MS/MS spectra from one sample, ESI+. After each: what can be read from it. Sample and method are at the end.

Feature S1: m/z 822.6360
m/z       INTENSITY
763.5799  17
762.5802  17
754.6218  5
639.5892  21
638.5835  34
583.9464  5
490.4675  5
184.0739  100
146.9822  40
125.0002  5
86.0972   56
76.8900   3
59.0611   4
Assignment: Main product ions: 184.0739 C5H15NO4P+, 125.0002 C2H6O4P+, 86.0972 C5H12N+. A weak lead: PC O-40:5, C48H88NO7P, [M+H]+. Retention time: 10.9 min.

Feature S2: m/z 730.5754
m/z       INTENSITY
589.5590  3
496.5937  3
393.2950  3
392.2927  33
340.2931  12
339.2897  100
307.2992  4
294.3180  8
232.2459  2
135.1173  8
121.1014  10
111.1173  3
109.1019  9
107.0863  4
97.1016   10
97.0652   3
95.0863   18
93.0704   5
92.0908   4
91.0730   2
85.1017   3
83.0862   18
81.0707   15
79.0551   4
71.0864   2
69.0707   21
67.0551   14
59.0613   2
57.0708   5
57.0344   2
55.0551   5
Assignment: Fragment formulas: 97.1016 C7H13+, 95.0863 C7H11+, 83.0862 C6H11+, 81.0707 C6H9+, 69.0707 C5H9+, 67.0551 C5H7+. The ion is C41H81NO7P+. Class: Glycerophospholipids. Retention time: 11.0 min.

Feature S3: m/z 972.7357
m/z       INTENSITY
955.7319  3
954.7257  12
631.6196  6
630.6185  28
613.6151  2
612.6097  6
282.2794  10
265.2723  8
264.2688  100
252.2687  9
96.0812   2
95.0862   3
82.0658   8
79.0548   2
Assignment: Assigned ions: 954.7257 C54H100NO12+, 612.6097 C42H78NO+, 82.0658 C5H8N+. The ion is C54H102NO13+. Retention time: 11.1 min.

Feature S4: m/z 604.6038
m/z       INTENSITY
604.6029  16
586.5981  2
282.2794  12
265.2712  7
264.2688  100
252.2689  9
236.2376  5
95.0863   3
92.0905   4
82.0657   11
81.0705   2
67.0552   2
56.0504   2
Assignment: Fragment formulas: 236.2376 C16H30N+, 82.0657 C5H8N+. The ion is C40H78NO2+. Retention time: 11.6 min.

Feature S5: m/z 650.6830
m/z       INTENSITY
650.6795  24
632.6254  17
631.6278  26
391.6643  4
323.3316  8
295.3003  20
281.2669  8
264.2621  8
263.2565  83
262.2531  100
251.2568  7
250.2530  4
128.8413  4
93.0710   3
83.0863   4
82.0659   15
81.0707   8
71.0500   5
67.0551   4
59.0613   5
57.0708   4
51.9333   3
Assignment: Small ions: 82.0659 C5H8N+, 81.0707 C6H9+, 59.0613 C2H7N2+. Retention time: 11.7 min.

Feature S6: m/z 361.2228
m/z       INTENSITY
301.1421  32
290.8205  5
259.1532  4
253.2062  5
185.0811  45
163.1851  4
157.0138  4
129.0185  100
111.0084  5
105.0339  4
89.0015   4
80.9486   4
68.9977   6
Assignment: Fragment formulas: 185.0811 C9H13O4+, 129.0185 C5H5O4+. Likely Tributyl citrate, CCCCOC(=O)CC(O)(CC(=O)OCCCC)C(=O)OCCCC (C18H32O7, [M+H]+). Class: Carboxylic acids and derivatives. Retention time: 12.9 min.
Chance of each structure for C18H32O7 [M+H]+: Tributyl citrate, CCCCOC(=O)CC(O)(CC(=O)OCCCC)C(=O)OCCCC 0.86; tris(2-methylpropyl) 2-hydroxypropane-1,2,3-tricarboxylate, CC(C)COC(=O)CC(O)(CC(=O)OCC(C)C)C(=O)OCC(C)C 0.04; something else 0.10

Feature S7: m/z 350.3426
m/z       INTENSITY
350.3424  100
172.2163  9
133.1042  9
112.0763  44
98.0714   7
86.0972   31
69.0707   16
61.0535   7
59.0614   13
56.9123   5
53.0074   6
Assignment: Fragment formulas: 112.0763 C6H10NO+, 86.0972 C5H12N+. Ion C23H44NO+, likely [M+H]+ of C23H43NO; structure open. Class: Piperidines. Retention time: 13.1 min.

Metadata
Organism or sample type: Homo sapiens
Study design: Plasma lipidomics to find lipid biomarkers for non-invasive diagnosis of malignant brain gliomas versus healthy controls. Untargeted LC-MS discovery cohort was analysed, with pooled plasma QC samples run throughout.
Extract: chloroform/methanol (2:1)
Material: plasma
Method: positive mode (ESI+)
Project: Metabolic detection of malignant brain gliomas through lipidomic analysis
Tags: Malignant brain gliomas, Lipidomics
Accession: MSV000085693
